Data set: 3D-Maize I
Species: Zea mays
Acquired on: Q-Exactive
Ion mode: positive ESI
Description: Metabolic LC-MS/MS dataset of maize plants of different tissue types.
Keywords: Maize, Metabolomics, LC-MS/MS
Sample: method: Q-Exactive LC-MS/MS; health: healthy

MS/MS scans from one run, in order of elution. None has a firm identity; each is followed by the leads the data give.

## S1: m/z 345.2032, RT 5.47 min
345.2031:1.000 [C19H30NaO4+ precursor]
327.1927:0.596 [C19H28NaO3+ (H2O lost)]
328.1960:0.167
281.2474:0.102
95.0860:0.046 [C7H11+]
283.2282:0.038
282.2509:0.037
299.1972:0.036
81.0705:0.036 [C6H9+]
109.1027:0.035
327.1557:0.029
237.2250:0.025
85.0663:0.024
135.1184:0.023
97.1026:0.021
121.1028:0.019
301.2204:0.019
123.1184:0.019
276.1380:0.017
329.2079:0.017
87.0453:0.017
261.1501:0.017
93.0711:0.017
107.0870:0.016
83.0870:0.016
275.1267:0.014
149.1334:0.011
130.0398:0.009
Annotation?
C19H30NaO4+; most likely C19H30O4 as [M+Na]+. No structure assigned. (p = 0.77)

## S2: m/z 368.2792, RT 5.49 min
327.2290:1.000
81.0704:0.318 [C6H9+]
95.0860:0.310 [C7H11+]
121.1014:0.285 [C9H13+]
93.0703:0.283 [C7H9+]
119.0871:0.282
133.1012:0.241 [C10H13+]
107.0857:0.240 [C8H11+]
109.1014:0.235 [C8H13+]
328.2322:0.234
105.0702:0.224 [C8H9+]
145.1012:0.203 [C11H13+]
131.0855:0.199 [C10H11+]
147.1168:0.170 [C11H15+]
123.1169:0.168 [C9H15+]
135.1185:0.146
173.1326:0.131 [C13H17+]
149.1327:0.123 [C11H17+]
227.1308:0.122
261.2205:0.122
159.1167:0.119 [C12H15+]
79.0548:0.117 [C6H7+]
161.0959:0.117 [C11H13O+]
95.0497:0.115 [C6H7O+]
91.0547:0.114 [C7H7+]
327.0771:0.113
275.2017:0.107 [C18H27O2+ (C3H11NO2 lost)]
157.1015:0.106 [C12H13+]
Which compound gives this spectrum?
C21H38NO4+; most likely C21H34O4 as [M+NH4]+. No structure assigned. (p = 0.98)

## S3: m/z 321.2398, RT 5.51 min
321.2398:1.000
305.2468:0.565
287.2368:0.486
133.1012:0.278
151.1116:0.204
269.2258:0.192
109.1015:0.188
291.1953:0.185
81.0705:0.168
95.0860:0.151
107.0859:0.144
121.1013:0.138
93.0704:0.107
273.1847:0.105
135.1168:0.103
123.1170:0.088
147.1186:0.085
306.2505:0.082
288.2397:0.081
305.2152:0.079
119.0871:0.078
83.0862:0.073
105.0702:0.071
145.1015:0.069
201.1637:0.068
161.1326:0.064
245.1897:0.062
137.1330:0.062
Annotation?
Best ion formula, uncertain: C18H34NaO3+.

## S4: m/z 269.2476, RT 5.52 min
269.2474:1.000 [C17H33O2+ precursor]
95.0859:0.483 [C7H11+]
109.1015:0.339 [C8H13+]
81.0704:0.296 [C6H9+]
83.0861:0.217 [C6H11+]
97.1016:0.194 [C7H13+]
123.1170:0.192 [C9H15+]
186.2215:0.165
85.0653:0.163 [C5H9O+]
135.1169:0.130 [C10H15+]
121.1013:0.128 [C9H13+]
107.0859:0.105 [C8H11+]
149.1325:0.105
93.0703:0.100 [C7H9+]
137.1323:0.099 [C10H17+]
233.2260:0.098 [C17H29+ (2 H2O lost)]
213.1272:0.098
151.1481:0.087 [C11H19+]
111.1170:0.079 [C8H15+]
227.1425:0.074
163.1478:0.073
99.0809:0.057 [C6H11O+]
113.0964:0.054 [C7H13O+]
177.1662:0.054
225.2248:0.053
171.0828:0.050
85.1024:0.044
79.0555:0.037
Best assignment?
C17H33O2+; most likely C17H32O2 as [M+H]+. No structure assigned. (p = 0.81)

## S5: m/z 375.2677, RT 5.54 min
121.1013:1.000 [C9H13+]
119.0857:0.960 [C9H11+]
145.1011:0.831 [C11H13+]
105.0702:0.821 [C8H9+]
93.0703:0.773 [C7H9+]
133.1012:0.630 [C10H13+]
157.1012:0.616 [C12H13+]
107.0858:0.592 [C8H11+]
95.0860:0.587 [C7H11+]
131.0856:0.544 [C10H11+]
81.0704:0.523 [C6H9+]
95.0496:0.462 [C6H7O+]
159.1168:0.452 [C12H15+]
109.1014:0.447 [C8H13+]
143.0856:0.345 [C11H11+]
147.1169:0.323 [C11H15+]
173.1324:0.279 [C13H17+]
135.1169:0.278 [C10H15+]
91.0547:0.259 [C7H7+]
171.1168:0.258 [C13H15+]
79.0548:0.245 [C6H7+]
187.1481:0.224 [C14H19+]
121.0649:0.217 [C8H9O+]
169.1011:0.205 [C13H13+]
183.1169:0.190 [C14H15+]
197.1324:0.179 [C15H17+]
195.1167:0.174 [C15H15+]
161.0960:0.171 [C11H13O+]
Annotation?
Best ion formula, uncertain: C27H35O+. (p = 0.74).
Ranked candidates: 3-hydroxy-10'-apo-alpha-carotenal, CC(C=CC=O)=CC=CC=C(C)C=CC=C(C)C=CC1C(C)=CC(O)CC1(C)C as [M+H-H2O]+ (13%); CC(C=CC=O)=CC=CC=C(C)C=CC=C(C)C=CC1C(C)=CC=CC1(C)C as [M+H]+ (in silico) (9%); something else (78%)

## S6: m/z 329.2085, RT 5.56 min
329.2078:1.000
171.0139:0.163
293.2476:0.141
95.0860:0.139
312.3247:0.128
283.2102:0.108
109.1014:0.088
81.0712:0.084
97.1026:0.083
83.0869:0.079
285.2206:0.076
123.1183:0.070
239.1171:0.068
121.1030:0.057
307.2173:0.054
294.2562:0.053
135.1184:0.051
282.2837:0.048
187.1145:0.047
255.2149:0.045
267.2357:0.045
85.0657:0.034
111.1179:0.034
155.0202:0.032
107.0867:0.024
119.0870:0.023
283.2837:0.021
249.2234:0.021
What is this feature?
Ion formula C19H30NaO3+; adduct and structure open. Another ion of the same compound would help confirm this.

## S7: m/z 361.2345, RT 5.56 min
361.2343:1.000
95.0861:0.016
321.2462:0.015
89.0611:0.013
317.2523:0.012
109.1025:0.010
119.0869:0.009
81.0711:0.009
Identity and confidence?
Best ion formula, uncertain: C20H34NaO4+. Another ion of the same compound would help confirm this.

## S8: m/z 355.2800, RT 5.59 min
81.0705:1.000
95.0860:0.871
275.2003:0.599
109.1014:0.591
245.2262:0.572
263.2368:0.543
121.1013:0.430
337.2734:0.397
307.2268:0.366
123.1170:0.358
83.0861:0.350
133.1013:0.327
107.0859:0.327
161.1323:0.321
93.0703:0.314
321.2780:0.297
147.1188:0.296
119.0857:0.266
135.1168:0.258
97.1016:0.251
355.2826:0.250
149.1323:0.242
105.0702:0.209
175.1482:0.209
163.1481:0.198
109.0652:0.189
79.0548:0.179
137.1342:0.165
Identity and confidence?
Small ions: 149.1323 C11H17+, 135.1168 C10H15+, 133.1013 C10H13+, 123.1170 C9H15+, 121.1013 C9H13+, 119.0857 C9H11+, 109.1014 C8H13+, 109.0652 C7H9O+, 107.0859 C8H11+, 105.0702 C8H9+, 97.1016 C7H13+, 95.0860 C7H11+, 93.0703 C7H9+, 83.0861 C6H11+, 81.0705 C6H9+, 79.0548 C6H7+.

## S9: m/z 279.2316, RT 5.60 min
81.0705:1.000 [C6H9+]
95.0860:0.997 [C7H11+]
149.0233:0.992
109.1015:0.742 [C8H13+]
279.2317:0.501 [C18H31O2+ precursor]
123.1170:0.457 [C9H15+]
137.1324:0.180 [C10H17+]
150.0267:0.132
121.1013:0.117 [C9H13+]
83.0860:0.100 [C6H11+]
97.1016:0.096 [C7H13+]
107.0858:0.094 [C8H11+]
93.0703:0.087 [C7H9+]
135.1168:0.085 [C10H15+]
110.1048:0.076
96.0893:0.073
147.1168:0.067 [C11H15+]
173.1323:0.065
82.0738:0.064
261.2212:0.063 [C18H29O+ (H2O lost)]
161.1325:0.061 [C12H17+]
133.1012:0.060 [C10H13+]
79.0548:0.060 [C6H7+]
149.1324:0.059 [C11H17+]
119.0857:0.057 [C9H11+]
243.2104:0.057 [C18H27+ (2 H2O lost)]
151.1481:0.055 [C11H19+]
124.1202:0.051
What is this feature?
Probably FA 18:3, C18H30O2, as [M+H]+. (p = 0.81)

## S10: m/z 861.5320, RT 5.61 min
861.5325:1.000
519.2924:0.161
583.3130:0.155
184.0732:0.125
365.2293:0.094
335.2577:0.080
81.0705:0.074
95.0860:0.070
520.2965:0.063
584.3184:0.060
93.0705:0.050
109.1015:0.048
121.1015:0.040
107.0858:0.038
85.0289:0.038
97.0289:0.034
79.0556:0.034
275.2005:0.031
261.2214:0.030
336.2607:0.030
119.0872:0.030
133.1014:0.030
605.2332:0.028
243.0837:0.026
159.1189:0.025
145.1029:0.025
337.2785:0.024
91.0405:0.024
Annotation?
Small ions: 133.1014 C10H13+, 121.1015 C9H13+, 109.1015 C8H13+, 107.0858 C8H11+, 97.0289 C5H5O2+, 95.0860 C7H11+, 93.0705 C7H9+, 85.0289 C4H5O2+, 81.0705 C6H9+.

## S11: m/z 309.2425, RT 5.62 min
179.1429:1.000 [C12H19O+]
277.2160:0.805 [C18H29O2+ (CH4O lost)]
81.0705:0.748 [C6H9+]
95.0859:0.723 [C7H11+]
93.0703:0.625 [C7H9+]
109.1014:0.585 [C8H13+]
121.1013:0.581 [C9H13+]
135.1169:0.557 [C10H15+]
107.0859:0.521 [C8H11+]
99.0809:0.481 [C6H11O+]
83.0861:0.415 [C6H11+]
79.0548:0.333 [C6H7+]
97.1016:0.314 [C7H13+]
123.1170:0.297 [C9H15+]
149.1326:0.296 [C11H17+]
119.0857:0.241 [C9H11+]
133.1013:0.240 [C10H13+]
105.0703:0.236 [C8H9+]
151.1116:0.229 [C10H15O+]
147.1167:0.221 [C11H15+]
161.1325:0.220 [C12H17+]
97.0653:0.214 [C6H9O+]
91.0547:0.203 [C7H7+]
278.2200:0.194
125.0963:0.182 [C8H13O+]
309.2469:0.147
163.1481:0.141 [C12H19+]
180.1491:0.141
Identity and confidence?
Probably FA 18:3;O methyl ester, C19H32O3, as [M+H]+. (p = 0.72)

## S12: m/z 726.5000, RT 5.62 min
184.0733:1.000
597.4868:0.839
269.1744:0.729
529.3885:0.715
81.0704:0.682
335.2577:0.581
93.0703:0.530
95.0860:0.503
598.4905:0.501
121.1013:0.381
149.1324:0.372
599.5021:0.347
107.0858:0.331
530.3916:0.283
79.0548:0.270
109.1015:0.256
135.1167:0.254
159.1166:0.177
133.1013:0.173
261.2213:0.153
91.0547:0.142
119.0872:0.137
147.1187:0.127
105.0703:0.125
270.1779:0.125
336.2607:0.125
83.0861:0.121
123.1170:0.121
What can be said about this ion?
Formula candidates: C40H74NO6P2+, score 0.15. Small ions: 159.1166 C12H15+, 149.1324 C11H17+, 135.1167 C10H15+, 133.1013 C10H13+, 123.1170 C9H15+, 121.1013 C9H13+, 109.1015 C8H13+, 107.0858 C8H11+, 105.0703 C8H9+, 95.0860 C7H11+, 93.0703 C7H9+, 91.0547 C7H7+, 83.0861 C6H11+, 81.0704 C6H9+, 79.0548 C6H7+.

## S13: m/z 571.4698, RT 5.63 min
571.4716:1.000 [C37H63O4+ precursor]
93.0704:0.737 [C7H9+]
89.0602:0.688
95.0860:0.663 [C7H11+]
83.0861:0.635 [C6H11+]
81.0705:0.635 [C6H9+]
97.1017:0.610 [C7H13+]
79.0549:0.535 [C6H7+]
121.1013:0.460 [C9H13+]
133.0861:0.414
107.0858:0.398 [C8H11+]
109.1015:0.365 [C8H13+]
135.1170:0.257 [C10H15+]
105.0714:0.223
119.0858:0.221 [C9H11+]
91.0547:0.204 [C7H7+]
85.1017:0.194 [C6H13+]
111.1171:0.184 [C8H15+]
133.1012:0.182 [C10H13+]
131.0858:0.168 [C10H11+]
149.1328:0.155 [C11H17+]
177.1124:0.154
261.2213:0.132 [C18H29O+]
159.1168:0.125 [C12H15+]
297.1314:0.124
147.1187:0.112
371.2328:0.108
145.1030:0.104
What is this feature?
Best ion formula, uncertain: C37H63O4+.

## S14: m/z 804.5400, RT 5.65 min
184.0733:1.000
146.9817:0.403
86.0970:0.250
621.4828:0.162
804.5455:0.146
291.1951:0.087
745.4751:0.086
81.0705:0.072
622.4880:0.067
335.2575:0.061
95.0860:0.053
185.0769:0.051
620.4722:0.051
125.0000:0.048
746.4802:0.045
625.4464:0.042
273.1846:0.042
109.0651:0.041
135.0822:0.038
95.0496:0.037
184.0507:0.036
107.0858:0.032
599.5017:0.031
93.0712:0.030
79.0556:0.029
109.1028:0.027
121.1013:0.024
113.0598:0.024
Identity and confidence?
Small ions: 95.0860 C7H11+, 86.0970 C5H12N+, 81.0705 C6H9+.

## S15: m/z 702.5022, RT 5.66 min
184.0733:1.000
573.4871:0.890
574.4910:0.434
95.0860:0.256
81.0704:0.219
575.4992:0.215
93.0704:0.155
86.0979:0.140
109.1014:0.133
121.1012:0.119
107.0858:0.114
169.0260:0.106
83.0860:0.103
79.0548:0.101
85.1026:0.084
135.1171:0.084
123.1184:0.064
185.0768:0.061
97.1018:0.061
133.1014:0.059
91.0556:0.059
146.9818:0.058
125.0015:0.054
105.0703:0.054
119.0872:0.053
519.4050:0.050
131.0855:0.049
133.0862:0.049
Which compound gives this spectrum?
Small ions: 135.1171 C10H15+, 133.1014 C10H13+, 121.1012 C9H13+, 109.1014 C8H13+, 107.0858 C8H11+, 105.0703 C8H9+, 97.1018 C7H13+, 95.0860 C7H11+, 93.0704 C7H9+, 83.0860 C6H11+, 81.0704 C6H9+, 79.0548 C6H7+.

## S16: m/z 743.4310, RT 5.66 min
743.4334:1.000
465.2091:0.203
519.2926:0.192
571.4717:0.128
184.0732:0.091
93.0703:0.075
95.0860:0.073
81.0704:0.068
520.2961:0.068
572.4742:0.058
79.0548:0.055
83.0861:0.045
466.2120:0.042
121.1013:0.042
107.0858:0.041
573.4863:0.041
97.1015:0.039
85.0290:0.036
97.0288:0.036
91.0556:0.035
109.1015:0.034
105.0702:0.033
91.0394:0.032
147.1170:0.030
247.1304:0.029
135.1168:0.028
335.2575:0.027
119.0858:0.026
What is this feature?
Small ions: 147.1170 C11H15+, 135.1168 C10H15+, 121.1013 C9H13+, 119.0858 C9H11+, 109.1015 C8H13+, 107.0858 C8H11+, 105.0702 C8H9+, 97.1015 C7H13+, 97.0288 C5H5O2+, 95.0860 C7H11+, 93.0703 C7H9+, 91.0394 C3H7O3+, 85.0290 C4H5O2+, 83.0861 C6H11+, 81.0704 C6H9+, 79.0548 C6H7+.

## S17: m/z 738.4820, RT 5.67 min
541.3887:1.000 [C34H53O5+]
335.2578:0.642 [C21H35O3+]
281.1745:0.640 [C16H25O4+]
93.0704:0.596 [C7H9+]
597.4878:0.566 [C39H65O4+]
81.0705:0.504 [C6H9+]
95.0860:0.488 [C7H11+]
542.3921:0.453
79.0548:0.411 [C6H7+]
147.1168:0.370 [C11H15+]
599.5020:0.312
598.4910:0.289
107.0858:0.263 [C8H11+]
91.0547:0.258 [C7H7+]
171.1167:0.257 [C13H15+]
105.0702:0.234 [C8H9+]
207.1378:0.226 [C13H19O2+]
121.1013:0.226 [C9H13+]
109.1015:0.204 [C8H13+]
119.0857:0.194 [C9H11+]
133.1012:0.172 [C10H13+]
336.2613:0.159
135.1168:0.157 [C10H15+]
161.1325:0.143 [C12H17+]
145.1012:0.118 [C11H13+]
189.1273:0.118 [C13H17O+]
282.1779:0.112
83.0861:0.112 [C6H11+]
What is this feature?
Best ion formula, uncertain: C40H68NO11+. Another ion of the same compound would help confirm this. (p = 0.57)

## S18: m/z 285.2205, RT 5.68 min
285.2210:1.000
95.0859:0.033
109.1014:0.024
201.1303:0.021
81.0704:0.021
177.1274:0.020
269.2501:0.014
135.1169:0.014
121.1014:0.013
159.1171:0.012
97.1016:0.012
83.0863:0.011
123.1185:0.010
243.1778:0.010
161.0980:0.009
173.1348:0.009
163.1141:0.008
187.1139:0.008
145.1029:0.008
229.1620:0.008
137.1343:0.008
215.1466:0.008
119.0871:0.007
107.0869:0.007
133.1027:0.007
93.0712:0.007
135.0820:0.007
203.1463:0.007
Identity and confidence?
Ion formula C20H29O+; adduct and structure open.

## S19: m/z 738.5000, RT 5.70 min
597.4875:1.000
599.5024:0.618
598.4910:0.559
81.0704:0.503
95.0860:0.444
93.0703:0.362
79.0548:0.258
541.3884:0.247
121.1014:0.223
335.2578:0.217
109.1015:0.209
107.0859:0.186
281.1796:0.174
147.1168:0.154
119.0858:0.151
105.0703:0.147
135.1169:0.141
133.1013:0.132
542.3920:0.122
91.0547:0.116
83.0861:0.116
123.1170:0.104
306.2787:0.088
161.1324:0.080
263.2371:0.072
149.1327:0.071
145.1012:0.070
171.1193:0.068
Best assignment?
Best ion formula, uncertain: C41H71NO8P+. The selected precursor is its M+2 isotope peak. (p = 0.59)
